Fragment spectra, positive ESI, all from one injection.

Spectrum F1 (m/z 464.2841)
(69.070, 606) C5H9+
(81.070, 453) C6H9+
(83.086, 554) C6H11+
(90.055, 609)
(95.086, 504) C7H11+
(97.101, 583) C7H13+
(109.101, 288) C8H13+
(111.117, 366) C8H15+
(119.086, 218) C9H11+
(121.101, 315) C9H13+
(133.101, 341) C10H13+
(135.117, 307) C10H15+
(141.018, 278) C6H5O4+
(147.117, 338) C11H15+
(161.133, 343) C12H17+
(217.196, 988) C16H25+
(235.206, 1000) C16H27O+
(249.149, 231) C15H21O3+
What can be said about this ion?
Ion formula probably C22H42NO9+. This scan alone may not settle the call. tR 254 s.

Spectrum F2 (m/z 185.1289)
(81.070, 31)
(83.086, 99) C6H11+
(84.960, 75)
(98.060, 62) C5H8NO+
(100.076, 65) C5H10NO+
(102.970, 21)
(107.086, 23)
(109.029, 18)
(109.065, 90) C7H9O+
(110.068, 15)
(111.081, 17)
(121.101, 19)
(125.107, 250) C7H13N2+
(126.091, 1000) C7H12NO+
(127.095, 21)
(143.118, 142) C7H15N2O+
(143.997, 13)
(185.129, 192) C9H17N2O2+ (precursor)
What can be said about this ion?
C9H17N2O2+; most likely C9H16N2O2 as [M+H]+. No structure assigned. tR 255 s.
Ranked candidates for C9H16N2O2 [M+H]+: 0.42 N-[3-(2-oxopyrrolidin-1-yl)propyl]acetamide, CC(=O)NCCCN1CCCC1=O | 0.58 not listed

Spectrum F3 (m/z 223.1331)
(93.070, 51) C7H9+
(107.086, 39)
(121.101, 52) C9H13+
(131.049, 83)
(131.086, 41) C10H11+
(135.081, 108) C9H11O+
(145.101, 51) C11H13+
(149.096, 62) C10H13O+
(151.112, 69) C10H15O+
(163.076, 75) C10H11O2+
(163.112, 306) C11H15O+
(164.120, 53)
(165.091, 44) C10H13O2+
(181.088, 57)
(181.123, 1000) C11H17O2+
(182.126, 39)
(191.107, 133) C12H15O2+
(223.133, 871) C13H19O3+ (precursor)
Identity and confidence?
C13H19O3+; most likely C13H18O3 as [M+H]+. No structure assigned. tR 255 s.

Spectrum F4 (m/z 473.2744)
(67.055, 574) C5H7+
(69.070, 321) C5H9+
(81.070, 946) C6H9+
(93.070, 365) C7H9+
(95.086, 894) C7H11+
(97.101, 249) C7H13+
(107.049, 276) C7H7O+
(107.086, 332) C8H11+
(109.101, 553) C8H13+
(121.101, 545) C9H13+
(123.117, 348) C9H15+
(125.096, 258) C8H13O+
(135.117, 312) C10H15+
(139.112, 367) C9H15O+
(141.019, 287) C6H5O4+
(261.221, 275) C18H29O+
(279.232, 1000) C18H31O2+
(437.254, 246) C24H37O7+
Identity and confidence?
Ion formula probably C24H41O9+. tR 256 s.

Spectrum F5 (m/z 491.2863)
(67.055, 270) C5H7+
(69.070, 172) C5H9+
(81.070, 469) C6H9+
(93.070, 146) C7H9+
(95.086, 406) C7H11+
(97.101, 145) C7H13+
(107.086, 125) C8H11+
(109.101, 275) C8H13+
(121.101, 226) C9H13+
(123.117, 202) C9H15+
(125.096, 158) C8H13O+
(135.117, 148) C10H15+
(137.133, 136) C10H17+
(139.112, 134) C9H15O+
(141.018, 152) C6H5O4+
(261.221, 202) C18H29O+
(279.232, 1000) C18H31O2+
(297.242, 184) C18H33O3+
Identity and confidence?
C24H43O10+; most likely C24H42O10 as [M+H]+. No structure assigned. Likely class: Fatty Acyls. tR 256 s.
Ranked candidates for C24H42O10 [M+H]+: 0.10 9-Hydroxy-10-O-glucuronoside-12Z-octadecenoate, CCCCCC=CCC(OC1OC(C(=O)O)C(O)C(O)C1O)C(O)CCCCCCCC(=O)O | 0.08 12-Hydroxy-13-O-glucuronoside-octadec-9Z-enoate, CCCCCC(O)C(CC=CCCCCCCCC(=O)O)OC1OC(C(=O)O)C(O)C(O)C1O | 0.08 12-O-Glucuronoside-13-hydroxyoctadec-9Z-enoate, CCCCCC(OC1OC(C(=O)O)C(O)C(O)C1O)C(O)CC=CCCCCCCCC(=O)O | 0.74 not listed

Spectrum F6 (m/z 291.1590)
(81.070, 171) C6H9+
(93.070, 106) C7H9+
(141.091, 107) C8H13O2+
(151.076, 180) C9H11O2+
(163.076, 200) C10H11O2+
(165.091, 207) C10H13O2+
(189.091, 269) C12H13O2+
(189.128, 105) C13H17O+
(199.112, 100) C14H15O+
(203.107, 186) C13H15O2+
(213.128, 186) C15H17O+
(215.107, 225) C14H15O2+
(217.123, 373) C14H17O2+
(231.138, 782) C15H19O2+
(241.123, 373) C16H17O2+
(255.211, 102)
(259.133, 1000) C16H19O3+
(291.158, 512) C17H23O4+ (precursor)
Which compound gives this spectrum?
C17H23O4+; most likely C17H22O4 as [M+H]+. No structure assigned. tR 256 s.
Ranked candidates for C17H22O4 [M+H]+: 0.25 COC(=O)CCC(C)=CCC1=C(C)C(=O)C(C)=C(C)C1=O | 0.05 CC(=CCCC(=O)O)CCC1=C(C)C(=O)C(C)=C(C)C1=O | 0.04 COC(=O)C1CCC(C2=C(C)C(=O)C(C)=C(C)C2=O)CC1 | 0.66 not listed

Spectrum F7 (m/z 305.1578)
(57.070, 65) C4H9+
(68.998, 24)
(81.070, 21)
(95.086, 26)
(111.008, 38)
(113.060, 118) C6H9O2+
(121.101, 25)
(129.018, 1000) C5H5O4+
(130.022, 26)
(133.101, 22)
(139.003, 246)
(147.029, 87) C5H7O5+
(149.096, 20)
(157.013, 569) C6H5O5+
(175.024, 20)
(180.102, 129)
(185.081, 288) C9H13O4+
(213.076, 24)
Annotation?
Tentatively 5-butoxy-3-butoxycarbonyl-3-hydroxy-5-oxopentanoic acid, CCCCOC(=O)CC(O)(CC(=O)O)C(=O)OCCCC or a related isomer (C14H24O7, [M+H]+). Likely class: Carboxylic acids and derivatives. tR 256 s.
Ranked candidates for C14H24O7 [M+H]+: 0.36 5-butoxy-3-butoxycarbonyl-3-hydroxy-5-oxopentanoic acid, CCCCOC(=O)CC(O)(CC(=O)O)C(=O)OCCCC | 0.22 1,3-Dibutyl citrate, CCCCOC(=O)CC(O)(CC(=O)OCCCC)C(=O)O | 0.03 CCCCOC(=O)CC(O)(CC(=O)OCC)C(=O)OCC | 0.39 not listed

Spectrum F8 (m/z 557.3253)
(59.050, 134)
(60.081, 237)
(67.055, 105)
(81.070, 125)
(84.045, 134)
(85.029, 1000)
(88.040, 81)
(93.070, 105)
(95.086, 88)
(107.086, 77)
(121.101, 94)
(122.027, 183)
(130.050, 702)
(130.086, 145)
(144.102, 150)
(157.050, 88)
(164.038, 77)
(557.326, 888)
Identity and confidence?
Low-mass fragments fit 130.050 C5H8NO3+, 121.101 C9H13+, 107.086 C8H11+, 95.086 C7H11+, 93.070 C7H9+, 88.040 C3H6NO2+, 85.029 C4H5O2+, 84.045 C4H6NO+, 81.070 C6H9+, 67.055 C5H7+, 60.081 C3H10N+, 59.050 C3H7O+. tR 257 s.

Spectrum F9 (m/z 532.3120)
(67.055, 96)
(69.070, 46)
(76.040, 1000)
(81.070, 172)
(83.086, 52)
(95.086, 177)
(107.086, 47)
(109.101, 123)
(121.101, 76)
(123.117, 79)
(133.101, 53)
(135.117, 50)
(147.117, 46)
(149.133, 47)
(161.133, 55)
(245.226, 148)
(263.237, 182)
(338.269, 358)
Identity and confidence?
Low-mass fragments fit 161.133 C12H17+, 133.101 C10H13+, 123.117 C9H15+, 121.101 C9H13+, 109.101 C8H13+, 95.086 C7H11+, 83.086 C6H11+, 81.070 C6H9+, 76.040 C2H6NO2+, 67.055 C5H7+. Candidate ion formulas, none certain: C26H46NO10+ (score 0.41, explains 100%). tR 259 s.

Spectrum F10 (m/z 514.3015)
(67.055, 97) C5H7+
(76.040, 1000) C2H6NO2+
(81.070, 200) C6H9+
(83.086, 57) C6H11+
(93.070, 64) C7H9+
(95.086, 185) C7H11+
(107.086, 71) C8H11+
(109.101, 142) C8H13+
(121.101, 95) C9H13+
(123.117, 78) C9H15+
(133.101, 72) C10H13+
(135.117, 80) C10H15+
(147.117, 67) C11H15+
(149.133, 59) C11H17+
(161.133, 58) C12H17+
(245.227, 126) C18H29+
(263.237, 169) C18H31O+
(338.269, 215) C20H36NO3+
Which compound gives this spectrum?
Ion formula probably C26H44NO9+. tR 259 s.

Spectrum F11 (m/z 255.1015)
(69.070, 40) C5H9+
(81.070, 65) C6H9+
(83.086, 73)
(86.097, 70)
(95.086, 55)
(105.034, 646) C7H5O+ benzoyl
(132.102, 47)
(145.101, 42)
(146.027, 49)
(159.117, 56)
(177.055, 95) C10H9O3+ from *C(=O)c1cccc(C(C)C(=O)O)c1
(177.128, 51)
(194.073, 45)
(195.102, 69)
(205.122, 76)
(209.096, 1000) C15H13O+
(210.100, 68)
(255.101, 140) C16H15O3+ (precursor)
What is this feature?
Likely Ketoprofen, CC(C(=O)O)c1cccc(C(=O)c2ccccc2)c1 (C16H14O3, [M+H]+). Likely class: Benzene and substituted derivatives. tR 260 s.
Ranked candidates for C16H14O3 [M+H]+: 0.71 Ketoprofen, CC(C(=O)O)c1cccc(C(=O)c2ccccc2)c1 | 0.29 not listed

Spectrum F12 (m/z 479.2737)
(73.029, 28)
(105.070, 25)
(115.039, 25)
(123.055, 1000) C6H7N2O+
(146.060, 48) C9H8NO+
(162.055, 48) C9H8NO2+
(255.097, 28)
(258.221, 52) C18H28N+
(284.200, 30)
(286.216, 105) C19H28NO+
(302.211, 130) C19H28NO2+
(303.235, 46)
(304.226, 84) C19H30NO2+
(312.195, 27)
(329.223, 24)
(330.206, 116) C20H28NO3+
(347.234, 172) C20H31N2O3+
(438.298, 74)
Identity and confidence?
Ion formula probably C25H39N2O7+. tR 261 s.

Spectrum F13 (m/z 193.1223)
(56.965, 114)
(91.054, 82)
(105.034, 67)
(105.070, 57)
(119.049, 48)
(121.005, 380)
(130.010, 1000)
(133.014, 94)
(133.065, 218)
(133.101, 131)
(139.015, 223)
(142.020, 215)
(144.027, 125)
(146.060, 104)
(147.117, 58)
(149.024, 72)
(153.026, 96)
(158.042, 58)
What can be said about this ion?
The ion is C12H17O2+. Much of the strong signal is not assigned to this ion. tR 262 s.

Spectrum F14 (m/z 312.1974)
(67.055, 208) C5H7+
(79.055, 293) C6H7+
(81.070, 258) C6H9+
(91.054, 247) C7H7+
(93.070, 331) C7H9+
(95.086, 260) C7H11+
(105.070, 324) C8H9+
(107.086, 164) C8H11+
(109.101, 171) C8H13+
(115.058, 204) C6H11S+
(119.086, 454) C9H11+
(121.101, 211) C9H13+
(133.101, 352) C10H13+
(149.024, 188)
(159.117, 225) C12H15+
(161.133, 1000) C12H17+
(175.148, 293) C13H19+
(295.172, 180) C17H27O2S+
Identity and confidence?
Ion formula probably C17H30NO2S+. tR 262 s.

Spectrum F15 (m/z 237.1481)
(79.055, 112) C6H7+
(81.070, 163) C6H9+
(91.054, 406) C7H7+
(93.070, 246) C7H9+
(95.086, 217) C7H11+
(107.086, 202) C8H11+
(121.065, 109) C8H9O+
(131.086, 117) C10H11+
(135.081, 251) C9H11O+
(149.060, 208) C9H9O2+
(150.008, 657)
(168.018, 272)
(173.024, 255)
(173.133, 140) C13H17+
(191.143, 204) C13H19O+
(195.138, 565) C12H19O2+
(219.137, 188) C14H19O2+
(237.148, 1000) C14H21O3+ (precursor)
Identity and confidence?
The ion is C14H21O3+. tR 263 s.

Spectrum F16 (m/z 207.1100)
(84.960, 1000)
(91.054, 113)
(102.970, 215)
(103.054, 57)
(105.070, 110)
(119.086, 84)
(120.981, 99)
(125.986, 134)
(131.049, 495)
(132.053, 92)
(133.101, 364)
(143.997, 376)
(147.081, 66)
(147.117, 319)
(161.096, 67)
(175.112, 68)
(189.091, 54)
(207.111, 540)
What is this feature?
Ion formula probably C9H16N2NaO2+. This ion alone may not settle the call. Much of the strong signal is not assigned to this ion. tR 263 s.

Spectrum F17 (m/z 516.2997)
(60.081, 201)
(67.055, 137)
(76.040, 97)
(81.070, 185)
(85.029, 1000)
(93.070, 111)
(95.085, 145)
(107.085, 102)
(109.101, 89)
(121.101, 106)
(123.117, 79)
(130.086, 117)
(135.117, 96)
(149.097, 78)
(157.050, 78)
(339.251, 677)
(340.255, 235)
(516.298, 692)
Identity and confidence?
Low-mass fragments fit 135.117 C10H15+, 123.117 C9H15+, 121.101 C9H13+, 109.101 C8H13+, 107.085 C8H11+, 95.085 C7H11+, 93.070 C7H9+, 85.029 C4H5O2+, 81.070 C6H9+, 76.040 C2H6NO2+, 67.055 C5H7+, 60.081 C3H10N+. tR 264 s.

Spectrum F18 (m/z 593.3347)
(122.060, 26)
(124.076, 39)
(180.102, 1000) C10H14NO2+
(181.106, 41)
(301.154, 189) C17H21N2O3+
(302.157, 14)
(303.170, 163) C17H23N2O3+
(304.174, 11)
(305.186, 22)
(343.166, 15)
(344.173, 18)
(345.181, 16)
(454.263, 24)
(468.250, 20)
(470.265, 22)
(472.274, 34)
(552.231, 19)
Best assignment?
[M+H]+ of C33H44N4O6; best candidate, uncertain: Urobilinogen, CCC1=C(C)C(Cc2[nH]c(Cc3[nH]c(CC4NC(=O)C(C)=C4CC)c(C)c3CCC(=O)O)c(CCC(=O)O)c2C)NC1=O. Likely class: Tetrapyrroles and derivatives. tR 264 s.
Ranked candidates for C33H44N4O6 [M+H]+: 0.62 Urobilinogen, CCC1=C(C)C(Cc2[nH]c(Cc3[nH]c(CC4NC(=O)C(C)=C4CC)c(C)c3CCC(=O)O)c(CCC(=O)O)c2C)NC1=O | 0.06 CCC1=C(C)C(Cc2[nH]c(Cc3[nH]c(CC4NC(=O)C(CC)=C4C)c(C)c3CCC(=O)O)c(CCC(=O)O)c2C)NC1=O | 0.32 not listed

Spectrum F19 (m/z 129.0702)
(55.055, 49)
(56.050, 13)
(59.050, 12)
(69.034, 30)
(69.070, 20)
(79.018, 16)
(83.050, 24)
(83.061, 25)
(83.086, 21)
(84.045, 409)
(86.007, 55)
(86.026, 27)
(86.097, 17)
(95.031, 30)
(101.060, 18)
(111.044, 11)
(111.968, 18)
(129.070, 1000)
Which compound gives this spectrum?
Ion formula probably C10H9+. tR 265 s.

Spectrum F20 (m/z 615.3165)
(59.050, 147) C3H7O+
(117.091, 48) C6H13O2+
(146.058, 106) C7H9NNaO+
(184.073, 27)
(188.069, 43) C9H11NNaO2+
(190.084, 41)
(202.084, 896)
(203.087, 33)
(281.162, 42)
(311.136, 152)
(313.152, 1000)
(314.155, 77)
(315.167, 79)
(323.137, 61)
(325.152, 345)
(326.156, 29)
(367.299, 28)
(615.316, 145) C33H44N4NaO6+ (precursor)
Which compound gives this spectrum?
[M+Na]+ of C33H44N4O6; best candidate, uncertain: Urobilinogen, CCC1=C(C)C(Cc2[nH]c(Cc3[nH]c(CC4NC(=O)C(C)=C4CC)c(C)c3CCC(=O)O)c(CCC(=O)O)c2C)NC1=O. Likely class: Tetrapyrroles and derivatives. tR 265 s.
Ranked candidates for C33H44N4O6 [M+Na]+: 0.55 Urobilinogen, CCC1=C(C)C(Cc2[nH]c(Cc3[nH]c(CC4NC(=O)C(C)=C4CC)c(C)c3CCC(=O)O)c(CCC(=O)O)c2C)NC1=O | 0.16 CCC1=C(C)C(Cc2[nH]c(Cc3[nH]c(CC4NC(=O)C(CC)=C4C)c(C)c3CCC(=O)O)c(CCC(=O)O)c2C)NC1=O | 0.29 not listed

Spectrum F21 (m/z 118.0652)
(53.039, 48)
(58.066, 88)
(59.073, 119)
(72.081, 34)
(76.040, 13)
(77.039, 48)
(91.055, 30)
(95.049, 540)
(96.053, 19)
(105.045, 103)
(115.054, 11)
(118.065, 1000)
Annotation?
The ion is C8H8N+. tR 266 s.

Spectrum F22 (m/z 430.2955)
(76.040, 975) C2H6NO2+
(95.086, 185) C7H11+
(105.070, 187) C8H9+
(107.086, 225) C8H11+
(121.101, 170) C9H13+
(145.101, 212) C11H13+
(147.117, 169) C11H15+
(158.081, 519) C7H12NO3+ from *C(C)CCC(=O)NCC(=O)O
(159.117, 259) C12H15+
(185.133, 176) C14H17+
(199.148, 472) C15H19+
(213.164, 317) C16H21+
(227.180, 186) C17H23+
(319.242, 397) C24H31+
(337.253, 923) C24H33O+
(355.264, 189) C24H35O2+
(412.285, 1000) C26H38NO3+
(430.296, 276) C26H40NO4+ (precursor)
What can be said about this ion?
Likely glycohyocholic acid, CC(CCC(=O)NCC(=O)O)C1CCC2C3C(O)C(O)C4CC(O)CCC4(C)C3CCC12C (C26H43NO6, [M+H-2H2O]+). Likely class: Steroids and steroid derivatives. tR 266 s.
Ranked candidates for C26H43NO6 [M+H-2H2O]+: 0.86 glycohyocholic acid, CC(CCC(=O)NCC(=O)O)C1CCC2C3C(O)C(O)C4CC(O)CCC4(C)C3CCC12C | 0.14 not listed

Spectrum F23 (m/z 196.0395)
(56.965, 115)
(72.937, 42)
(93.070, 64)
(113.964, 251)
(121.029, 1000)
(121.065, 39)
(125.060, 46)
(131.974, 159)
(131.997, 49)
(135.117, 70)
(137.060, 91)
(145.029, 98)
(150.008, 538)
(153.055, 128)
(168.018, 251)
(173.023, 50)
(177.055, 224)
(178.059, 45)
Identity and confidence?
Probably not a sample metabolite as such: calcium adduct ion, CaC6H10N3O2+. tR 267 s.

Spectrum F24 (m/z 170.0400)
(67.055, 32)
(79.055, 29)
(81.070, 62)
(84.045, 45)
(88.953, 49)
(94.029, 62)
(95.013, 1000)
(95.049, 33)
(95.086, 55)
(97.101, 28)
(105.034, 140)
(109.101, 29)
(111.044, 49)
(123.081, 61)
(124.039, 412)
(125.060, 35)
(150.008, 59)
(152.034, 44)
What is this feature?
Low-mass fragments fit 95.013 C5H3O2+. tR 267 s.

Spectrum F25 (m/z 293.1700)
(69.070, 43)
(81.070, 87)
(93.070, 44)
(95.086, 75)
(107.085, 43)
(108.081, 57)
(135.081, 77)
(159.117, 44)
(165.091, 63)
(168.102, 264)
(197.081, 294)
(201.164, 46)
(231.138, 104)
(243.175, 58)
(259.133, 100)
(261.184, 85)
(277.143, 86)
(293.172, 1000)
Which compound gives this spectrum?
Low-mass fragments fit 159.117 C12H15+, 108.081 C7H10N+, 107.085 C8H11+, 95.086 C7H11+, 93.070 C7H9+, 81.070 C6H9+, 69.070 C5H9+. tR 268 s.

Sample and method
Organism: Homo sapiens
Instrument: Q Exactive
This injection: extract: methanol; clinical group: healthy; method: C18 positive ESI, Q Exactive; material: urine
Project: Amerindians UrbanizationGradient
Repository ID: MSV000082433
